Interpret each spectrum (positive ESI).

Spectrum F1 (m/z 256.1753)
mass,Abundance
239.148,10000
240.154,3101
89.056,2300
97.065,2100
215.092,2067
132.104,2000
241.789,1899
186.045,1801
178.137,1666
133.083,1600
Ion formula C10H26NO6+; adduct and structure open. This scan alone may not settle the call. Some main peaks are unassigned, so the spectrum may be mixed. It comes off at 1.9 min.

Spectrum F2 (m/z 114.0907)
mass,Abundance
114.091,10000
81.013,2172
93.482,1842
Ion formula probably C6H12NO+. This scan alone may not settle the call. It comes off at 2.0 min.

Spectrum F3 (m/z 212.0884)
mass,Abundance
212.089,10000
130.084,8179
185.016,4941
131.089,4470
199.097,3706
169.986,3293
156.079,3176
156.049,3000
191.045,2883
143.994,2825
Ion formula probably C8H15NNaO4+. Another ion of the same compound would help confirm this. Some main peaks are unassigned, so the spectrum may be mixed. It comes off at 2.0 min.

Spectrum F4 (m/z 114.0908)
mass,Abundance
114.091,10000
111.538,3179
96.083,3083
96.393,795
Ion formula C6H12NO+; adduct and structure open. This scan alone may not settle the call. It comes off at 2.0 min.

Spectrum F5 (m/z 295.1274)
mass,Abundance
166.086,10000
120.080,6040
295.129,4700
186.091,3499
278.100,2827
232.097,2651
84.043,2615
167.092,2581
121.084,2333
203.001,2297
[M+H]+ of C14H18N2O5; best candidate, uncertain: Glutamylphenylalanine, NC(CCC(=O)NC(Cc1ccccc1)C(=O)O)C(=O)O. It comes off at 2.1 min.

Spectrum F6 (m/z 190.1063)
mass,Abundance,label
144.101,10000,C7H14NO2+
190.106,5181,C8H16NO4+ precursor
118.085,2181,C5H12NO2+
145.107,2152,
172.097,2152,C8H14NO3+
130.082,1940,
162.011,1924,
102.054,1895,C4H8NO2+
143.995,1243,
100.077,1212,
Ion formula probably C8H16NO4+. Class: Carboxylic acids and derivatives. It comes off at 2.2 min.

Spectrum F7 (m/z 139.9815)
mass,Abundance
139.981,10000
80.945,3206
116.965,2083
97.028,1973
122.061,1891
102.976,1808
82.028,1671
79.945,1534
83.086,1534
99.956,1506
Reads as inorganic or metal-containing ion. This scan alone may not settle the call. It comes off at 2.2 min.

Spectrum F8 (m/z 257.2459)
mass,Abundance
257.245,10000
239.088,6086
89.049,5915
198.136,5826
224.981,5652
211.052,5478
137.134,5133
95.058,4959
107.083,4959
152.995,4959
Ion formula probably C16H33O2+. This scan alone may not settle the call. Some main peaks are unassigned, so the spectrum may be mixed. It comes off at 2.2 min.

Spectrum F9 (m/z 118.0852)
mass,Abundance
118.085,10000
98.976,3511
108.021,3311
Ion formula probably C5H12NO2+. This scan alone may not settle the call. It comes off at 2.2 min.

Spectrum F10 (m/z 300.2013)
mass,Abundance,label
283.175,10000,C12H27O7+
177.110,2418,
133.085,2186,C6H13O3+
284.176,1979,
89.058,1807,C4H9O2+
195.120,981,
126.044,671,
232.058,645,
199.027,628,
226.954,611,
Ion formula probably C12H30NO7+. Another ion of the same compound would help confirm this. It comes off at 2.2 min.

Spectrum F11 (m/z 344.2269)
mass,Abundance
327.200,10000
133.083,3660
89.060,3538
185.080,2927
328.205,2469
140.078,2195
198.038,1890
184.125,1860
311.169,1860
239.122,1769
Ion formula C14H34NO8+; adduct and structure open. This scan alone may not settle the call. Some main peaks are unassigned, so the spectrum may be mixed. It comes off at 2.2 min.

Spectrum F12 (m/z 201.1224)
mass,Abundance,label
140.106,10000,C8H14NO+
158.118,6479,C8H16NO2+
201.121,4644,C9H17N2O3+ precursor
183.109,1624,
159.119,1517,
159.964,1335,
95.085,1320,C7H11+
123.079,1214,
159.157,1168,
130.968,1108,
C9H17N2O3+; most likely C9H16N2O3 as [M+H]+. No structure assigned. This scan alone may not settle the call. It comes off at 2.2 min.

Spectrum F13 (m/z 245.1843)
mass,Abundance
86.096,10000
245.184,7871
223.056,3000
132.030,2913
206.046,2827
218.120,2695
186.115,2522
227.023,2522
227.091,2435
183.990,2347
Ion formula C12H25N2O3+; adduct and structure open. This scan alone may not settle the call. Some main peaks are unassigned, so the spectrum may be mixed. It comes off at 2.3 min.

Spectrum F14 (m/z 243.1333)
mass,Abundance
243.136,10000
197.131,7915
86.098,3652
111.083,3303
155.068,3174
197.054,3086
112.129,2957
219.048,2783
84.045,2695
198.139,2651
Ion formula C11H19N2O4+; adduct and structure open. This scan alone may not settle the call. Some main peaks are unassigned, so the spectrum may be mixed. It comes off at 2.3 min.

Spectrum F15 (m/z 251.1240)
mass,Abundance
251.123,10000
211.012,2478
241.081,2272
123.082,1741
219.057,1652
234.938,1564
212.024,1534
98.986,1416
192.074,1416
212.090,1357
Ion formula probably C12H20NaO4+. This scan alone may not settle the call. Some main peaks are unassigned, so the spectrum may be mixed. It comes off at 2.3 min.

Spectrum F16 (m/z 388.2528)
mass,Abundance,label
371.227,10000,C16H35O9+
133.086,2478,C6H13O3+ (*CCOCCOCCO)
388.256,2478,C16H38NO9+ precursor
89.059,1897,C4H9O2+ (*CCOCCO)
177.110,1815,C8H17O4+ (*CCOCCOCCOCCO)
372.235,1676,
373.450,671,
320.005,605,
349.146,589,
255.146,580,
Likely Octaethylene glycol, OCCOCCOCCOCCOCCOCCOCCOCCO (C16H34O9, [M+NH4]+). This scan alone may not settle the call. It comes off at 2.4 min.
Ranked candidates for C16H34O9 [M+NH4]+: Octaethylene glycol, OCCOCCOCCOCCOCCOCCOCCOCCO, p=78%; something else, p=22%

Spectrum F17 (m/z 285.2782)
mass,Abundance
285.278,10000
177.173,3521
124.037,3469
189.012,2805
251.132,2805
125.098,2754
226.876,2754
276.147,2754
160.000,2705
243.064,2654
Ion formula probably C18H37O2+. This scan alone may not settle the call. Some main peaks are unassigned, so the spectrum may be mixed. It comes off at 2.5 min.

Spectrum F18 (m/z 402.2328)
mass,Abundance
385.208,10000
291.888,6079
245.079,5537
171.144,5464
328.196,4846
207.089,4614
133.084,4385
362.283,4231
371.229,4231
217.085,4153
Mass differences fit NH3 to 385.208. It comes off at 2.5 min.

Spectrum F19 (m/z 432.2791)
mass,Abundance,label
415.252,10000,C18H39O10+
432.279,8618,C18H42NO10+ precursor
177.110,3550,
416.252,2654,C17H38NO10+
89.059,2500,C4H9O2+
133.085,1892,C6H13O3+
412.682,1040,
417.258,1017,
416.187,852,
226.113,797,
Ion formula probably C18H42NO10+. Another ion of the same compound would help confirm this. It comes off at 2.6 min.

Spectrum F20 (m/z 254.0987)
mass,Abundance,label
172.097,10000,C8H14NO3+
254.099,4331,C10H17NNaO5+ precursor
111.086,1444,
96.085,1390,
153.976,1191,C3HNNaO5+
172.126,1191,
238.210,1173,
193.076,1137,
224.121,1137,
99.044,1011,C5H7O2+
C10H17NNaO5+; most likely C10H17NO5 as [M+Na]+. No structure assigned. Another ion of the same compound would help confirm this. It comes off at 2.6 min.

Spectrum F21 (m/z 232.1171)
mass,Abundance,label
172.096,10000,C8H14NO3+
104.070,1776,C4H10NO2+
173.105,1543,
82.024,1395,
130.048,1353,C5H8NO3+
130.085,1332,
142.821,1332,
110.067,1248,
112.083,1248,
173.001,1248,
Ion formula probably C10H18NO5+. It comes off at 2.6 min.

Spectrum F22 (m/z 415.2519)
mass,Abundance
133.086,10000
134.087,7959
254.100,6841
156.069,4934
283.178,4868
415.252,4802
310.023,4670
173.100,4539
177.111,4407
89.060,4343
Ion formula C18H39O10+; adduct and structure open. This scan alone may not settle the call. Some main peaks are unassigned, so the spectrum may be mixed. It comes off at 2.6 min.

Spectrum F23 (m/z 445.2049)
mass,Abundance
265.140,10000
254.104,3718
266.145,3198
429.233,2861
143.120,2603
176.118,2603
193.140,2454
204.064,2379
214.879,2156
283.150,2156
Ion formula C21H33O10+; adduct and structure open. This scan alone may not settle the call. Some main peaks are unassigned, so the spectrum may be mixed. It comes off at 2.6 min.

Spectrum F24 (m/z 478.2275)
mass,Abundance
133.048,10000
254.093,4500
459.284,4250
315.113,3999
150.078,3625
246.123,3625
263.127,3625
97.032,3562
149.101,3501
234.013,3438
Ion formula C21H36NO11+; adduct and structure open. This scan alone may not settle the call. Some main peaks are unassigned, so the spectrum may be mixed. It comes off at 2.6 min.

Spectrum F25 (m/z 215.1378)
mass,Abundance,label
154.122,10000,C9H16NO+
172.133,9683,C9H18NO2+
215.138,6523,C10H19N2O3+ precursor
173.136,2213,
137.096,1838,C9H13O+
180.106,1600,
133.056,1542,
112.117,1443,
197.133,1443,
103.038,1423,C4H7O3+
C10H19N2O3+; most likely C10H18N2O3 as [M+H]+. No structure assigned. This scan alone may not settle the call. It comes off at 2.7 min.
Ranked candidates for C10H18N2O3 [M+H]+: Dethiobiotin, CC1NC(=O)NC1CCCCCC(=O)O, p=35%; 2-[1-[(carbamoylamino)methyl]cyclohexyl]acetic acid, NC(=O)NCC1(CC(=O)O)CCCCC1, p=14%; something else, p=51%

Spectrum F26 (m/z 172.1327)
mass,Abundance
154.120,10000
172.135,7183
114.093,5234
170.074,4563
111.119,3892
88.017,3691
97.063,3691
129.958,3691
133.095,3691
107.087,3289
Ion formula probably C9H18NO2+. It comes off at 2.7 min.

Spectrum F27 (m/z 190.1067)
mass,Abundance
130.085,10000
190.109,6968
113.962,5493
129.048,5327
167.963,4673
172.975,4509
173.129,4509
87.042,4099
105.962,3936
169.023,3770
Ion formula probably C8H16NO4+. This scan alone may not settle the call. Some main peaks are unassigned, so the spectrum may be mixed. It comes off at 2.7 min.

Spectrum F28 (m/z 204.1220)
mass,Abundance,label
158.117,10000,C8H16NO2+
204.124,5835,C9H18NO4+ precursor
159.122,2964,
130.085,2021,C6H12NO2+
186.112,1898,C9H16NO3+
160.063,1698,
186.029,1065,
187.096,1049,C9H15O4+
144.097,1003,
187.119,972,
Ion formula probably C9H18NO4+. It comes off at 2.7 min.

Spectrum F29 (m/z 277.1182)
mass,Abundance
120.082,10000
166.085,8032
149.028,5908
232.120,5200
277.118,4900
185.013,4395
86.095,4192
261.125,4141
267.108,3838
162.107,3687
Ion formula probably C14H17N2O4+. It comes off at 2.7 min.

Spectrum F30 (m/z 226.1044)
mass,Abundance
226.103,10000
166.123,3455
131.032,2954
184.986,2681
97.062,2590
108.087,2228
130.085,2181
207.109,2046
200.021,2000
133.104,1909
Ion formula probably C9H17NNaO4+. Another ion of the same compound would help confirm this. It comes off at 2.7 min.

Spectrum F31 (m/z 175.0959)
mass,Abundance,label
175.096,10000,C8H15O4+ precursor
157.085,8169,C8H13O3+
111.080,3232,C7H11O+
158.094,2184,
129.092,2134,C7H13O2+
83.085,1367,C6H11+
139.078,1267,
158.008,1166,
127.107,1033,
154.045,1017,
C8H15O4+; most likely C8H14O4 as [M+H]+. No structure assigned. This scan alone may not settle the call. It comes off at 2.7 min.

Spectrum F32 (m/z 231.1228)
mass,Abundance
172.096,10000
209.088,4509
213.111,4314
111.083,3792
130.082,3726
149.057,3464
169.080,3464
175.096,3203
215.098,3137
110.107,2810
Ion formula probably C11H19O5+. This scan alone may not settle the call. Some main peaks are unassigned, so the spectrum may be mixed. It comes off at 2.8 min.

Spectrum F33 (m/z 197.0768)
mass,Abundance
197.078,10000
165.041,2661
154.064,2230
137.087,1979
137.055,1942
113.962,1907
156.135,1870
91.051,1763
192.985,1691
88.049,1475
Ion formula probably C8H14NaO4+. Another ion of the same compound would help confirm this. It comes off at 2.8 min.

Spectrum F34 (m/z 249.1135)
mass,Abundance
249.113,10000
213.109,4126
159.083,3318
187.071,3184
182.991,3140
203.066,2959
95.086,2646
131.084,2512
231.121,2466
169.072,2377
Ion formula probably C14H17O4+. This scan alone may not settle the call. Some main peaks are unassigned, so the spectrum may be mixed. It comes off at 2.8 min.

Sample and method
Sample origin: Homo sapiens
Mass spectrometer: maXis
Treatment: personal products before study
Method: C18 positive ESI, maXis Q-TOF
Clinical group: healthy
Material: skin swab, Arm
Time: week 0
Project: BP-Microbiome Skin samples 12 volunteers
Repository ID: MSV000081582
